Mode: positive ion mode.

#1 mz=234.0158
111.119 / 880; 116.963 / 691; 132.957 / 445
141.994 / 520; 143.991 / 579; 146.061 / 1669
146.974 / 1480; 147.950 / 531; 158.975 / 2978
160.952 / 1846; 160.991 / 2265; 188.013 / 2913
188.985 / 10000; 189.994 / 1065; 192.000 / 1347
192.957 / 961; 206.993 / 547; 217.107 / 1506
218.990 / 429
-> Likely inorganic or metal-containing ion. This scan alone may not settle the call. RT = 13.8 min

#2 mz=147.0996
61.031 / 3237; 89.062 / 10000 C4H9O2+ (loss of C3H6O); 119.067 / 434
-> Likely formula C7H14O3 ([M+H]+, ion C7H15O3+). RT = 13.8 min

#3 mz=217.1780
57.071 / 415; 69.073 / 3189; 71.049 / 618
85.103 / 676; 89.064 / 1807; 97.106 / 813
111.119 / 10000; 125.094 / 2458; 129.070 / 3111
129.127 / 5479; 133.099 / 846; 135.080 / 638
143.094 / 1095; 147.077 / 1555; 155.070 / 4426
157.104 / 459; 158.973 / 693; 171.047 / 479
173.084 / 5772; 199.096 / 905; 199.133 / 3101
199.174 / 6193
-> Likely formula C12H24O3 ([M+H]+, ion C12H25O3+). RT = 13.8 min

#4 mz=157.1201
69.072 / 1189 C5H9+ (loss of C4H8O2); 81.069 / 764 C6H9+ (loss of C3H8O2); 93.068 / 665
97.065 / 731 C6H9O+ (loss of C3H8O); 97.102 / 880 C7H13+ (loss of C2H4O2); 98.977 / 1318
111.116 / 894 C8H15+ (loss of CH2O2); 121.101 / 2441 C9H13+ (loss of 2 H2O); 139.112 / 10000 C9H15O+ (loss of H2O)
-> Likely formula C9H16O2 ([M+H]+, ion C9H17O2+). Likely class: Lactones. RT = 13.9 min.
Ranked candidates for C9H16O2 [M+H]+: Delta-nonalactone, CCCCC1CCCC(=O)O1: 22%; -Nonanolactone, CCCCCC1CCC(=O)O1: 6%; Ethyl 4-heptenoate, CCC=CCCC(=O)OCC: 5%; 7-propan-2-yloxepan-2-one, CC(C)C1CCCCC(=O)O1: 3%; ethyl 2-heptenoate, CCCCC=CC(=O)OCC: 3%; other: 61%

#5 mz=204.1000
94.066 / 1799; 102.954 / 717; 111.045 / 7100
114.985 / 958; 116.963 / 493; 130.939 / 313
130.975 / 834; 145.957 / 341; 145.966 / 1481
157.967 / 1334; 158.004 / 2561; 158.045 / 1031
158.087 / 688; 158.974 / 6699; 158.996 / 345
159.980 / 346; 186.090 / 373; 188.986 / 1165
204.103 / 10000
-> Best ion formula, uncertain: C12H14NO2+. RT = 13.9 min

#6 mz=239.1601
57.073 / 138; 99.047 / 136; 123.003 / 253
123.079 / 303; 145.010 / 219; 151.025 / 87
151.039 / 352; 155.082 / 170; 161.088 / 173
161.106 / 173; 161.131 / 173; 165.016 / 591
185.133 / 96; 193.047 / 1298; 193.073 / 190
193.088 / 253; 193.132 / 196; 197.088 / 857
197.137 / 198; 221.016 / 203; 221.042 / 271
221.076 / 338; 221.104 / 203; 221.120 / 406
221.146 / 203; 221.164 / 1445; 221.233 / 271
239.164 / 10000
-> Best ion formula, uncertain: C12H24NaO3+. This ion alone may not settle the call. RT = 13.9 min

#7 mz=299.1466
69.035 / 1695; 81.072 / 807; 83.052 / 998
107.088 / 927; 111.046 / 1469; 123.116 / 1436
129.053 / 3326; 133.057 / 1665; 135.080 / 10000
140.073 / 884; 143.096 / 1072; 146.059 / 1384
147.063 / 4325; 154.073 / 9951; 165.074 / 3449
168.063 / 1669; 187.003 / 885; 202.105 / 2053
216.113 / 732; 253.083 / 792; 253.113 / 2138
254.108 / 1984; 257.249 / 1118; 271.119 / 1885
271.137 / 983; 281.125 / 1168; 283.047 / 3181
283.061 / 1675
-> Best ion formula, uncertain: C15H23O6+. This scan alone may not settle the call. RT = 13.9 min

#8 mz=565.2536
257.108 / 1414 C18H13N2+; 282.125 / 2214 C16H16N3O2+; 411.185 / 10000
565.257 / 2063 precursor
-> Best ion formula, uncertain: C32H33N6O4+. RT = 13.9 min.
Ranked candidates for C32H32N6O4 [M+H]+: O=C1NC(Cc2cn(C34CC5C(=O)N6CCCC6C(=O)N5C3Nc3ccccc34)c3ccccc23)C(=O)N2CCCC12 (in silico): 11%; Iso-naseseazine B, O=C1NC(Cc2c[nH]c3cc(C45CC6C(=O)N7CCCC7C(=O)N6C4Nc4ccccc45)ccc23)C(=O)N2CCCC12: 8%; other: 81%

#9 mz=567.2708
130.066 / 1663 C9H8N+; 284.142 / 10000; 413.200 / 631
485.288 / 663
-> Best ion formula, uncertain: C32H35N6O4+. This scan alone may not settle the call. RT = 13.9 min

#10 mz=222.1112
120.081 / 5151 C8H10N+ phenylalanine immonium; 166.086 / 10000 C9H12NO2+ (loss of C3H4O); 176.108 / 3345 C11H14NO+ (loss of CH2O2)
204.104 / 775 C12H14NO2+ (loss of H2O); 222.114 / 4434 precursor
-> Likely 3-phenyl-2-(propanoylamino)propanoic acid, CCC(=O)NC(Cc1ccccc1)C(=O)O (C12H15NO3, [M+H]+). Likely class: Carboxylic acids and derivatives. RT = 13.9 min.
Ranked candidates for C12H15NO3 [M+H]+: 3-phenyl-2-(propanoylamino)propanoic acid, CCC(=O)NC(Cc1ccccc1)C(=O)O: 74%; other: 26%

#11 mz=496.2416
86.099 / 706; 114.092 / 475 C6H12NO+; 142.085 / 3799 C5H11F3N+
179.124 / 619; 233.170 / 722; 247.149 / 1272
248.146 / 992; 249.147 / 1095; 250.158 / 2512
261.161 / 10000; 273.163 / 1019; 283.139 / 432
342.231 / 3389; 349.163 / 768; 392.198 / 789
392.217 / 1705; 478.246 / 450; 479.274 / 450
-> Likely Silodosin, CC(Cc1cc2c(c(C(N)=O)c1)N(CCCO)CC2)NCCOc1ccccc1OCC(F)(F)F (C25H32F3N3O4, [M+H]+). RT = 14.0 min.
Ranked candidates for C25H32F3N3O4 [M+H]+: Silodosin, CC(Cc1cc2c(c(C(N)=O)c1)N(CCCO)CC2)NCCOc1ccccc1OCC(F)(F)F: 78%; other: 22%

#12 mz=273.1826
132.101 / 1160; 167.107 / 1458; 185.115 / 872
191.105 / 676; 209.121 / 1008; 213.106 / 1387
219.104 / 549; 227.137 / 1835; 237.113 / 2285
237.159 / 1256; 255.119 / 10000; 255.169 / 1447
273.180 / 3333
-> Best ion formula, uncertain: C13H25N2O4+. This scan alone may not settle the call. RT = 14.1 min

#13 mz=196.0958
136.077 / 10000 C8H10NO+ (loss of C2H4O2); 150.089 / 1876; 154.087 / 501 C8H12NO2+ (loss of C2H2O)
154.968 / 905; 168.099 / 1980; 168.111 / 629
178.000 / 485
-> The ion is C10H14NO3+. This scan alone may not settle the call. RT = 14.1 min

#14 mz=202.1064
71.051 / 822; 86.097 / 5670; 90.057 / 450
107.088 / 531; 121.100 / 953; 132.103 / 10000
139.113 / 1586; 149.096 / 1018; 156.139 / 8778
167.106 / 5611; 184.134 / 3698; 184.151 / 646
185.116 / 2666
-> Best ion formula, uncertain: C9H16NO4+. RT = 14.1 min

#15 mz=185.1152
107.086 / 1396 C8H11+ (loss of C2H6O3); 121.102 / 1981 C9H13+ (loss of CH2O2 + H2O); 139.113 / 3616 C9H15O+ (loss of CH2O2)
143.960 / 486; 149.097 / 1181 C10H13O+ (loss of 2 H2O); 167.107 / 10000 C10H15O2+ (loss of H2O)
185.118 / 3477 precursor
-> Likely formula C10H16O3 ([M+H]+, ion C10H17O3+). RT = 14.2 min

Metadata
Instrument: TripleTOF 5600
Material: culture medium
Method: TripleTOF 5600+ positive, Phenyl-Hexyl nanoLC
Treatment: 1 M NaCl (optimal)
Run type: medium control
Project: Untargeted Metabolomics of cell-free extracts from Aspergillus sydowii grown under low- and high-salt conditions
